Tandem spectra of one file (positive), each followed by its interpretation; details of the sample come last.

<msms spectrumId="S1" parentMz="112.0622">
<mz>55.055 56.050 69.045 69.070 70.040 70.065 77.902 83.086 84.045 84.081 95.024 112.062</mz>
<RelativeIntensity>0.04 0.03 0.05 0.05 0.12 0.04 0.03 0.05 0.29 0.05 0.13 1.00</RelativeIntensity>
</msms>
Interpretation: Ion formula C3H6N5+; adduct and structure open. Eluted at 2.3 min.

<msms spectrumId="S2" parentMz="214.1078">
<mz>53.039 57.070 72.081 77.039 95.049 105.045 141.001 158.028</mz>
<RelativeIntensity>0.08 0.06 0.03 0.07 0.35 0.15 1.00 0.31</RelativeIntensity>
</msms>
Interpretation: Best ion formula, uncertain: C10H16NO4+. The call may need more than this one scan. Much of the strong signal is not assigned to this ion. Eluted at 1.9 min.

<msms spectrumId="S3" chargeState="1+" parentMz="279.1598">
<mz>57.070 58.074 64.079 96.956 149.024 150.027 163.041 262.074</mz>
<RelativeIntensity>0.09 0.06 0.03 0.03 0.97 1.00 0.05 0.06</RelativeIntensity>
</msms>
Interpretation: Fragment formulas: 149.024 C8H5O3+, 57.070 C4H9+. Ion formula C16H23O4+; adduct and structure open. Much of the strong signal is not assigned to this ion. Eluted at 2.2 min.

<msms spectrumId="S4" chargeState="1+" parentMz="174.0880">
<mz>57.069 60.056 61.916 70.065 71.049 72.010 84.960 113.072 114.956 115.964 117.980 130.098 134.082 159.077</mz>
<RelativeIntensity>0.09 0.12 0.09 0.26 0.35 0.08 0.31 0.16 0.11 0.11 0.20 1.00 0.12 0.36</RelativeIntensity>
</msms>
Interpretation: Fragments: 134.082 C5H12NO3+, 130.098 C5H12N3O+, 113.072 C5H9N2O+, 71.049 C4H7O+, 70.065 C4H8N+, 57.069 C4H9+. Best ion formula, uncertain: C6H12N3O3+. Estimated probability 0.71. Eluted at 0.8 min.
Possible structures for C6H11N3O3 [M+H]+ (probability): 2-oxoarginine, N=C(N)NCCCC(=O)C(=O)O, p=33%; something else, p=67%

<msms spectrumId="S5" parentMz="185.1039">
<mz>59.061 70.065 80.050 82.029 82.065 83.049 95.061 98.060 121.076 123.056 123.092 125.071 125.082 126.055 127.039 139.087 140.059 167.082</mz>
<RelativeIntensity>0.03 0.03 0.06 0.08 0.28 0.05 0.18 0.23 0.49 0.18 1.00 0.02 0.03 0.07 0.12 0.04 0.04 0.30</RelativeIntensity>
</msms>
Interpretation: Best ion formula, uncertain: C7H13N4O2+. Eluted at 3.3 min.

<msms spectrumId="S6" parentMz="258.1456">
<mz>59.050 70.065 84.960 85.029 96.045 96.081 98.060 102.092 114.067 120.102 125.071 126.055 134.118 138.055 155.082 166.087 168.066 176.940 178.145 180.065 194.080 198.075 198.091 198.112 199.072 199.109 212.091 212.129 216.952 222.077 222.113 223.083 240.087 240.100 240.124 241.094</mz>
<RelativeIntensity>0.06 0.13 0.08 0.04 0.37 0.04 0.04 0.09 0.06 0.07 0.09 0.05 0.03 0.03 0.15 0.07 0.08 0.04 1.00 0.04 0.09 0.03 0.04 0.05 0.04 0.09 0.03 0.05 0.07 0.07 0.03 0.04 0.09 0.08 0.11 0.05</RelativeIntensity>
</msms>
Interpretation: Ranked ion formulas (unconfirmed): C11H20N3O4+ (67% of fragment height). Top candidate: [M+H]+ of C11H19N3O4. By mass alone: 155.082 C7H11N2O2+, 96.045 C5H6NO+, 70.065 C4H8N+. Eluted at 3.3 min.

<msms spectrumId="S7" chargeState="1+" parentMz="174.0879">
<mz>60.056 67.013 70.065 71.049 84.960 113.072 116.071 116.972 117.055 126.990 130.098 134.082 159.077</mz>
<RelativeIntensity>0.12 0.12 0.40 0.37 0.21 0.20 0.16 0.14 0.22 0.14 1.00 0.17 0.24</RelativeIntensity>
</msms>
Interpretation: Assigned ions: 130.098 C5H12N3O+, 117.055 C5H9O3+, 71.049 C4H7O+, 70.065 C4H8N+. Best ion formula, uncertain: C6H12N3O3+. Estimated probability 0.71. Eluted at 1.8 min.
Possible structures for C6H11N3O3 [M+H]+ (probability): 2-oxoarginine, N=C(N)NCCCC(=O)C(=O)O, p=33%; something else, p=67%

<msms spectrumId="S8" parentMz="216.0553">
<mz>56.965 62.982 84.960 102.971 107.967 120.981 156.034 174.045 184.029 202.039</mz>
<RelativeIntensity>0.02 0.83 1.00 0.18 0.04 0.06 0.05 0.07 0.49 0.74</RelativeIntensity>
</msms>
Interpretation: Probably not a sample metabolite as such: calcium adduct ion, CaC7H14NO4+. Estimated probability 0.68. Eluted at 2.8 min.

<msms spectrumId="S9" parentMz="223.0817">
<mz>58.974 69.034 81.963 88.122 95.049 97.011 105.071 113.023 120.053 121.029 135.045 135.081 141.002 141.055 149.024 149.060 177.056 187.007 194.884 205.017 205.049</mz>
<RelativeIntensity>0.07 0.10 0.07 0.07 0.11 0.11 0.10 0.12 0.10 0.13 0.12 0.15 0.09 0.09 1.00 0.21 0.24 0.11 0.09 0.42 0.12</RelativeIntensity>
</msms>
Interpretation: By mass alone: 69.034 C4H5O+. Eluted at 2.3 min.

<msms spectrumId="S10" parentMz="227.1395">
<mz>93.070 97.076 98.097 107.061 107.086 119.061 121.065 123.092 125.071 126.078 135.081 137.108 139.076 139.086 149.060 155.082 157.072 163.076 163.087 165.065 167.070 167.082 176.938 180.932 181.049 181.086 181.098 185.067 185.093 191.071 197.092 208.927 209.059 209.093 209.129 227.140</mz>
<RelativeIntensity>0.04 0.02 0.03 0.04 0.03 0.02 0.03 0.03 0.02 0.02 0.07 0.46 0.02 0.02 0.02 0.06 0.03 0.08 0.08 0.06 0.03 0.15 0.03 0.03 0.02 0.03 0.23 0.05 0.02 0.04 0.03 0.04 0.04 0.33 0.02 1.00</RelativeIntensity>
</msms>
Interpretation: Best ion formula, uncertain: C11H19N2O3+. This ion alone may not settle the call. Estimated probability 0.61. Eluted at 3.3 min.

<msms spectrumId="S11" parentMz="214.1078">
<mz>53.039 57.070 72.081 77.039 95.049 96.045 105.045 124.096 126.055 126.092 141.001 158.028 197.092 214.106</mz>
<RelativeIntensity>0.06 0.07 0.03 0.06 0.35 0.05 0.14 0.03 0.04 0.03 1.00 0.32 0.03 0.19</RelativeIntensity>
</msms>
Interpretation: Best ion formula, uncertain: C10H16NO4+. The call may need more than this one scan. Much of the strong signal is not assigned to this ion. Eluted at 3.3 min.

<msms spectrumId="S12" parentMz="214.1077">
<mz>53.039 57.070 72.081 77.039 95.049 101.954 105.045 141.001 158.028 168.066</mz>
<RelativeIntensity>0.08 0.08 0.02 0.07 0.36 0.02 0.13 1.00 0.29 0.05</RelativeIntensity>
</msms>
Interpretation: By mass alone: 105.045 C6H5N2+, 95.049 C6H7O+, 53.039 C4H5+. Eluted at 2.3 min.

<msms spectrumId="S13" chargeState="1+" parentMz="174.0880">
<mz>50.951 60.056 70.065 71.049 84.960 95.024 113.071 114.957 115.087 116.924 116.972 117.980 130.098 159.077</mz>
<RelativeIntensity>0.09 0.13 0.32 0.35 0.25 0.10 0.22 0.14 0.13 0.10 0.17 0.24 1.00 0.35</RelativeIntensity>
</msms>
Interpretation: Fragment formulas: 130.098 C5H12N3O+, 115.087 C5H11N2O+, 113.071 C5H9N2O+, 95.024 C4H3N2O+, 71.049 C4H7O+, 70.065 C4H8N+. Best ion formula, uncertain: C6H12N3O3+. Estimated probability 0.71. Eluted at 1.4 min.
Possible structures for C6H11N3O3 [M+H]+ (probability): 2-oxoarginine, N=C(N)NCCCC(=O)C(=O)O, p=33%; something else, p=67%

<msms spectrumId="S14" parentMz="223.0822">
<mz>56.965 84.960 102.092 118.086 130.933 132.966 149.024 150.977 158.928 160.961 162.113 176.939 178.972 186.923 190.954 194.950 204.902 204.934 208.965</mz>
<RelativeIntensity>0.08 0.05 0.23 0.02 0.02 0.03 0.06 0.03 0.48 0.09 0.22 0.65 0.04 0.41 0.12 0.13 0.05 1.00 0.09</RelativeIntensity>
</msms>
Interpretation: Reads as inorganic or metal-containing ion. Estimated probability 0.80. Eluted at 3.2 min.

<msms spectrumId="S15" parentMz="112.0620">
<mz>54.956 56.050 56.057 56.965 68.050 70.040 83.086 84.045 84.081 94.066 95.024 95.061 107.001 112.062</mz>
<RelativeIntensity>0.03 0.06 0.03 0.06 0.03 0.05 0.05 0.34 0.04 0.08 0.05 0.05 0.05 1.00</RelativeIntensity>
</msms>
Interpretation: Ion formula C3H6N5+; adduct and structure open. Eluted at 3.0 min.

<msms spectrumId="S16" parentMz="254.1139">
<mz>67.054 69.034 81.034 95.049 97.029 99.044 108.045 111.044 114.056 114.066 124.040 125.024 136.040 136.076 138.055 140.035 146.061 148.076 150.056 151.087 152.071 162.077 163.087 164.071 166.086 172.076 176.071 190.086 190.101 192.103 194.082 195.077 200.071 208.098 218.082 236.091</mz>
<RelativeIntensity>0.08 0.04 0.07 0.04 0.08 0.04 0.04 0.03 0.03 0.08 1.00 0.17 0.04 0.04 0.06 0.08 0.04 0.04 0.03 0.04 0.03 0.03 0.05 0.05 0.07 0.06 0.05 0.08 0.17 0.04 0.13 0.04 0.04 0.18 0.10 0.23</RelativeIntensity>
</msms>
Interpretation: Ranked ion formulas (unconfirmed): C11H16N3O4+ (74% of fragment height). By mass alone: 140.035 C6H6NO3+, 125.024 C6H5O3+, 124.040 C6H6NO2+. Eluted at 3.3 min.

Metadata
MS platform: Q Exactive
Preparation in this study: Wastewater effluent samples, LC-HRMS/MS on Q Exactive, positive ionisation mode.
Material: wastewater effluent
Method: positive mode LC-MS/MS Q Exactive
Dataset: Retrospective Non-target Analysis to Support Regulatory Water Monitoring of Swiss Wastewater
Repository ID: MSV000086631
